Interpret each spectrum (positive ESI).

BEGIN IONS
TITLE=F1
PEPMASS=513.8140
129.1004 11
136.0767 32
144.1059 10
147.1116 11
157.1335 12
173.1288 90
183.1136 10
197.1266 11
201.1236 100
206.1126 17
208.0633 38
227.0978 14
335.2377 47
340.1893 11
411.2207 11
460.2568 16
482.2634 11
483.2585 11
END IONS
By mass alone: 157.1335 C8H17N2O+, 147.1116 C6H15N2O2+. No confident formula. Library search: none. Retention 220 s.

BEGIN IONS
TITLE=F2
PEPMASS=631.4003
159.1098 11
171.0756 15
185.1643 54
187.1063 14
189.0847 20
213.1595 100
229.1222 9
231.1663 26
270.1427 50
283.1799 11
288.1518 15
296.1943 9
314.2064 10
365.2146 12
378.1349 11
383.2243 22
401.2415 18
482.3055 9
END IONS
Ion C29H55N6O9+, likely [M+H]+ of C29H54N6O9; structure open. Estimated probability 0.77. Retention 228 s.
Peak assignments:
  171.0756 C7H11N2O3+
  185.1643 C10H21N2O+
  187.1063 C8H15N2O3+
  213.1595 C11H21N2O2+
  229.1222 C15H17O2+
  270.1427 C12H20N3O4+
  283.1799 C18H23N2O+
  296.1943 C15H26N3O3+
  314.2064 C15H28N3O4+
  378.1349 C13H22N4O9+•
  482.3055 C21H44N3O9+

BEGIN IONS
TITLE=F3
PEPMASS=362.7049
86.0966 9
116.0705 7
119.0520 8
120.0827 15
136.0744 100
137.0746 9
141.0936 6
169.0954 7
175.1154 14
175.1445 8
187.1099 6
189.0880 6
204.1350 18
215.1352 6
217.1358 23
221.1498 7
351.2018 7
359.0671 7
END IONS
By mass alone: 116.0705 C5H10NO2+, 86.0966 C5H12N+. No confident formula. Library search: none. Retention 220 s.

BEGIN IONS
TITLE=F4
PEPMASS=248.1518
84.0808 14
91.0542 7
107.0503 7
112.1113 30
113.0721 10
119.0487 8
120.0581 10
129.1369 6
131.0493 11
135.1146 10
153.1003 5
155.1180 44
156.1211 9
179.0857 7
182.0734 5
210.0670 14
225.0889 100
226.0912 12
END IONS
By mass alone: 155.1180 C8H15N2O+, 112.1113 C7H14N+, 84.0808 C5H10N+. No confident formula. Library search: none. Retention 202 s.

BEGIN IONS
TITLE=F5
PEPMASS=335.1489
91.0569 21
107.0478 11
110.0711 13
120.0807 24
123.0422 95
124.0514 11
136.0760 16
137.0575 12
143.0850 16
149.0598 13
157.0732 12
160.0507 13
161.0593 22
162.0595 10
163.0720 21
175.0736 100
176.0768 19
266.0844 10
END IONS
By mass alone: 143.0850 C11H11+, 136.0760 C8H10NO+, 120.0807 C8H10N+. Often a marker: 136.0760 (tyrosine immonium), 120.0807 (phenylalanine immonium); isomers are possible. No confident formula. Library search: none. Retention 197 s.

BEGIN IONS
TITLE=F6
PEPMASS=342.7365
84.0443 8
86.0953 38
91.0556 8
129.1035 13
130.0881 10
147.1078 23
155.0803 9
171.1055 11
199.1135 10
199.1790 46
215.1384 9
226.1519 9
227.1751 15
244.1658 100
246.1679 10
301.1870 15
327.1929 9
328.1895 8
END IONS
By mass alone: 86.0953 C5H12N+, 84.0443 C4H6NO+. Often a marker: 86.0953 (leucine or isoleucine immonium); isomers are possible. No confident formula. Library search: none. Retention 199 s.

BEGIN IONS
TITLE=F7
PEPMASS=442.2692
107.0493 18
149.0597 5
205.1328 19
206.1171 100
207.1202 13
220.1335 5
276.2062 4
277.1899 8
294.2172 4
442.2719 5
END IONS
Ion C25H36N3O4+, likely [M+H]+ of C25H35N3O4; structure open. Likely class: Phenols. Estimated probability 0.87. Retention 211 s.
Ranked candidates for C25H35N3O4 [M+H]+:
  NCCCCN(CCCNC(=O)CCc1ccc(O)cc1)C(=O)CCc1ccc(O)cc1 (in silico), p=0.11
  O=C(CCc1ccc(O)cc1)NCCCCNCCCNC(=O)CCc1ccc(O)cc1 (in silico), p=0.05
  not listed, p=0.84
Peak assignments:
  107.0493 C7H7O+
  149.0597 C9H9O2+
  205.1328 C12H17N2O+
  206.1171 C12H16NO2+
  220.1335 C13H18NO2+
  276.2062 C16H26N3O+
  277.1899 C16H25N2O2+
  442.2719 precursor

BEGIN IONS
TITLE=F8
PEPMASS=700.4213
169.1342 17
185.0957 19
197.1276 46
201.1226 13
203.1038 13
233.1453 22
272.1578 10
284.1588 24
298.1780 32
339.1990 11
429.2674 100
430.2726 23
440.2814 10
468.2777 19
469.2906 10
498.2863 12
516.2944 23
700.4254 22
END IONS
Tentative composition C32H58N7O10+. Estimated probability 0.59. Retention 227 s.
Peak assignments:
  185.0957 C13H13O+
  197.1276 C10H17N2O2+
  201.1226 C9H17N2O3+
  203.1038 C9H11N6+
  298.1780 C19H24NO2+
  498.2863 C18H40N7O9+
  700.4254 precursor

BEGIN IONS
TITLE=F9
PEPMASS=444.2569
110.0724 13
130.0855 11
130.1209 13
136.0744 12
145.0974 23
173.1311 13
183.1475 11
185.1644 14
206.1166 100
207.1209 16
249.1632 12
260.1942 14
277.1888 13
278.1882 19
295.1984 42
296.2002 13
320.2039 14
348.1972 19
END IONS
Ion C25H35N2O5+, likely [M+H]+ of C25H34N2O5; structure open. What was isolated is the M+1 isotope of that ion. Estimated probability 0.74. Retention 234 s.

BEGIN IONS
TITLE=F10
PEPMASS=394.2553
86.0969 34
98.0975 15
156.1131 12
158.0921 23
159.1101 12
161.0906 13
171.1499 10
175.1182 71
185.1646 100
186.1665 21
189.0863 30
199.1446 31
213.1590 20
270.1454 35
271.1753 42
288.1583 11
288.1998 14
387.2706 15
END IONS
By mass alone: 161.0906 C6H13N2O3+, 86.0969 C5H12N+. Often a marker: 86.0969 (leucine or isoleucine immonium); isomers are possible. No confident formula. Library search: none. Retention 211 s.

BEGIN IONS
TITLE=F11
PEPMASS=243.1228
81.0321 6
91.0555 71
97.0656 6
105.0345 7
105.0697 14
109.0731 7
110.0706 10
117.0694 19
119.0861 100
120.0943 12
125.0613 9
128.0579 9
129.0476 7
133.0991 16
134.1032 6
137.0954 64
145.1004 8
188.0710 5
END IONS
Tentative composition C12H19O5+. This scan alone may not settle the call. Retention 206 s.

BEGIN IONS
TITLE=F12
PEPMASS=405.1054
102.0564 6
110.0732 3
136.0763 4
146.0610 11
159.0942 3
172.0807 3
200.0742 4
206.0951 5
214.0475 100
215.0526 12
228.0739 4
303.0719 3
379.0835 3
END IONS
Likely (2-oxo-2,3-dihydro-1H-indol-3-yl)acetic acid, O=C(O)CC1C(O)=Nc2ccccc21 (C10H9NO3, [2M+Na]+). This ion alone may not settle the call. Estimated probability 0.74. Retention 193 s.
Peak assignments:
  206.0951 C15H12N+

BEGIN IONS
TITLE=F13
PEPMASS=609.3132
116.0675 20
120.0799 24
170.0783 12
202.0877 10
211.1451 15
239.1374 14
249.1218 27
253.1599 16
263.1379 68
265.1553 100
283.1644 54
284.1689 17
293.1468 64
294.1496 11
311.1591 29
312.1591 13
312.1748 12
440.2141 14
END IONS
Tentative composition C29H45N4O10+. Estimated probability 0.52. Retention 213 s.
Peak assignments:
  120.0799 C8H10N+
  170.0783 C6H10N4O2+•
  239.1374 C12H19N2O3+
  249.1218 C13H17N2O3+
  263.1379 C14H19N2O3+
  265.1553 C17H19N3+•
  283.1644 C14H23N2O4+
  293.1468 C15H21N2O4+
  311.1591 C15H23N2O5+
  312.1591 C19H22NO3+
  440.2141 C21H32N2O8+•

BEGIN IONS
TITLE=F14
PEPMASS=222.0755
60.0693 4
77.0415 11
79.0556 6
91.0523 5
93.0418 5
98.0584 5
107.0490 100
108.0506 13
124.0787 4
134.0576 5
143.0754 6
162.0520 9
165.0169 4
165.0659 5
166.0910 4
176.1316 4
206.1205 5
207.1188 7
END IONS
Tentative composition C11H12NO4+. Estimated probability 0.79. Retention 211 s.
Peak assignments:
  107.0490 C7H7O+
  165.0169 C8H5O4+

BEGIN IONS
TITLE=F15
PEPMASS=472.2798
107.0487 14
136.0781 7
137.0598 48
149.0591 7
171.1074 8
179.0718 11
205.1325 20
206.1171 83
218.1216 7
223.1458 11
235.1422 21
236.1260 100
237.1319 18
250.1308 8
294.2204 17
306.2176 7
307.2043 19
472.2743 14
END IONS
Tentative composition C26H38N3O5+. Estimated probability 0.64. Retention 214 s.
Ranked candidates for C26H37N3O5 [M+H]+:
  COc1cc(CCC(=O)NCCCN(CCCCN)C(=O)CCc2ccc(O)cc2)ccc1O (in silico), p=0.07
  COc1cc(CCC(=O)NCCCCNCCCNC(=O)CCc2ccc(O)cc2)ccc1O (in silico), p=0.03
  not listed, p=0.90
Peak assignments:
  107.0487 C7H7O+
  137.0598 C8H9O2+
  149.0591 C9H9O2+
  179.0718 C13H9N+•
  205.1325 C12H17N2O+
  206.1171 C12H16NO2+
  223.1458 C17H19+
  235.1422 C13H19N2O2+
  236.1260 C13H18NO3+
  294.2204 C21H28N+
  307.2043 C22H27O+
  472.2743 precursor

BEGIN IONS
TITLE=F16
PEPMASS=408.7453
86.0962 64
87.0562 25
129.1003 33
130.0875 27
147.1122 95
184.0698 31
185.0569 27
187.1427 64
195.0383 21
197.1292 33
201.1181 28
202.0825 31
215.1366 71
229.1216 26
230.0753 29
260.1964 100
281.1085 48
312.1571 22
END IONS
By mass alone: 86.0962 C5H12N+. Often a marker: 86.0962 (leucine or isoleucine immonium); isomers are possible. No confident formula. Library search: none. Retention 215 s.

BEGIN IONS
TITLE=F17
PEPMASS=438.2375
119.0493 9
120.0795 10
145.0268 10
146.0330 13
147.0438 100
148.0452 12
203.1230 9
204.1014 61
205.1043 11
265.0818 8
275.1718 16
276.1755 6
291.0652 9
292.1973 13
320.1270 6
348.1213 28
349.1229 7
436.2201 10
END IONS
[M+H]+ of C25H31N3O4; a weak lead is Dicoumaroyl Spermidine, O=C(C=Cc1ccc(O)cc1)NCCCCNCCCNC(=O)C=Cc1ccc(O)cc1 or something close to it. Estimated probability 0.50. Retention 227 s.
Ranked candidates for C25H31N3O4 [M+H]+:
  Dicoumaroyl Spermidine, O=C(C=Cc1ccc(O)cc1)NCCCCNCCCNC(=O)C=Cc1ccc(O)cc1, p=0.33
  O=C1CC(c2ccc(O)cc2)NCCCN(C(=O)C=Cc2ccc(O)cc2)CCCCN1, p=0.08
  not listed, p=0.59
Peak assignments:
  119.0493 C8H7O+
  120.0795 C8H10N+
  145.0268 C9H5O2+
  147.0438 C9H7O2+
  204.1014 C12H14NO2+
  320.1270 C20H18NO3+

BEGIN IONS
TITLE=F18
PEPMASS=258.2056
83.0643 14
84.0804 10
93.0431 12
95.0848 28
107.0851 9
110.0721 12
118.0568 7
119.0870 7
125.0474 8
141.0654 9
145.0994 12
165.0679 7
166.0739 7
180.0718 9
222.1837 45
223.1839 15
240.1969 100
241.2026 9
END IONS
Ion C14H28NO3+, likely [M+H]+ of C14H27NO3; structure open. Retention 203 s.

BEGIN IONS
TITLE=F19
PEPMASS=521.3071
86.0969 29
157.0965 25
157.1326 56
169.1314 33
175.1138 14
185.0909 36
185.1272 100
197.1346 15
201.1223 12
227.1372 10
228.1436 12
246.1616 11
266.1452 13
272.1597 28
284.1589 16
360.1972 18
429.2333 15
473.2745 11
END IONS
By mass alone: 86.0969 C5H12N+. Often a marker: 86.0969 (leucine or isoleucine immonium); isomers are possible. No confident formula. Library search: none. Retention 207 s.

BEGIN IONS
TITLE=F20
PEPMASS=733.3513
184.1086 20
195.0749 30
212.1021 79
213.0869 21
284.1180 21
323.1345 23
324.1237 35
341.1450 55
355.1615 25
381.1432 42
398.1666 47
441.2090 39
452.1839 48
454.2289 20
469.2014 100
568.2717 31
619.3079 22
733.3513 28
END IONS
Tentative composition C33H49N8O11+. Estimated probability 0.70. Retention 213 s.
Ranked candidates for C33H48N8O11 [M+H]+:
  CC(NC(=O)CNC(=O)C(CCC(=O)O)NC(=O)C1CCCN1C(=O)C(N)CC(N)=O)C(=O)NC(C(=O)NC(Cc1ccccc1)C(=O)O)C(C)C (in silico), p=0.10
  not listed, p=0.90
Peak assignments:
  195.0749 C9H11N2O3+
  212.1021 C9H14N3O3+
  733.3513 precursor

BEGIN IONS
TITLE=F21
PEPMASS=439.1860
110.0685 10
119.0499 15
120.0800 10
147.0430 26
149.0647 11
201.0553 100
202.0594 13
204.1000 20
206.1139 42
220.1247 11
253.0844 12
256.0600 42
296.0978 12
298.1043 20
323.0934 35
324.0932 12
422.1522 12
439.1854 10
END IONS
Ion C24H27N2O6+, likely [M+H]+ of C24H26N2O6; structure open. Estimated probability 0.71. Retention 223 s.
Peak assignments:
  120.0800 C8H10N+
  147.0430 C9H7O2+
  204.1000 C12H14NO2+
  220.1247 C17H16+•
  253.0844 C16H13O3+
  256.0600 C14H10NO4+
  296.0978 C13H16N2O6+•
  298.1043 C17H16NO4+
  323.0934 C22H13NO2+•
  439.1854 precursor

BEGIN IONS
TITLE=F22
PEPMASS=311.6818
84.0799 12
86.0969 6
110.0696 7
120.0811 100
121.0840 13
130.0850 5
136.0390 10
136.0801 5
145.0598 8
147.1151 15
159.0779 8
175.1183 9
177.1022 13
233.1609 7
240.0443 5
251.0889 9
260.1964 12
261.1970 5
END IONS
By mass alone: 86.0969 C5H12N+, 84.0799 C5H10N+. No confident formula. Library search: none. Retention 195 s.

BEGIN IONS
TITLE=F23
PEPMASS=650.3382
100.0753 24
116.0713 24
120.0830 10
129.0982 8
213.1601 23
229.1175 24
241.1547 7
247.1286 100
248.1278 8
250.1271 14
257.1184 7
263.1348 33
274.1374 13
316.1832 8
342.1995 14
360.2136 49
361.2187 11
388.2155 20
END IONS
Ion C31H48N5O10+, likely [M+H]+ of C31H47N5O10; structure open. Likely class: Carboxylic acids and derivatives. Estimated probability 0.77. Retention 231 s.
Peak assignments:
  100.0753 C5H10NO+
  213.1601 C11H21N2O2+
  229.1175 C10H17N2O4+
  241.1547 C12H21N2O3+
  247.1286 C10H19N2O5+
  248.1278 C14H18NO3+
  263.1348 C9H19N4O5+
  274.1374 C11H20N3O5+
  342.1995 C16H28N3O5+

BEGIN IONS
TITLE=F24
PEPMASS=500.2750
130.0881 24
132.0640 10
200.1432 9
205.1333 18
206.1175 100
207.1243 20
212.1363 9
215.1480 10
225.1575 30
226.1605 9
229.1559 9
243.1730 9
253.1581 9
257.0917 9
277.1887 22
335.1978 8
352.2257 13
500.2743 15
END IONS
Tentative composition C27H38N3O6+. Estimated probability 0.61. Retention 212 s.
Ranked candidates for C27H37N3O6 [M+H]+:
  O=C(CO)NCCCCN(CCCNC(=O)CCc1ccc(O)cc1)C(=O)CCc1ccc(O)cc1 (in silico), p=0.12
  not listed, p=0.88
Peak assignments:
  132.0640 C5H10NO3+
  200.1432 C14H18N+
  205.1333 C12H17N2O+
  206.1175 C12H16NO2+
  207.1243 C12H17NO2+•
  225.1575 C12H21N2O2+
  243.1730 C17H23O+
  253.1581 C18H21O+
  257.0917 C14H13N2O3+
  277.1887 C16H25N2O2+
  335.1978 C23H27O2+
  352.2257 C23H30NO2+
  500.2743 precursor

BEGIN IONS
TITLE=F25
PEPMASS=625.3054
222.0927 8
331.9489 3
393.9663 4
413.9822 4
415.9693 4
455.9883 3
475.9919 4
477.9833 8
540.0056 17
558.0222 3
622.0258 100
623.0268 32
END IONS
Ion C29H45N4O11+, likely [M+H]+ of C29H44N4O11; structure open. Much of the strong signal is not assigned to this ion. Retention 219 s.

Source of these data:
Source: Mus musculus
Mass spectrometer: maXis
Study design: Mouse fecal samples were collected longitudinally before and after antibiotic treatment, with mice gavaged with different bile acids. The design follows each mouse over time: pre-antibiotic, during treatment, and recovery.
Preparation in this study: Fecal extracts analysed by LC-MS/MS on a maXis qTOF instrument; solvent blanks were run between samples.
Sample metadata: treatment: antibiotics (ampicillin, vancomycin, neomycin, metronidazole) and bile acid gavage; material: feces; time: before antibiotics; method: maXis qTOF, LC-MS/MS
Study: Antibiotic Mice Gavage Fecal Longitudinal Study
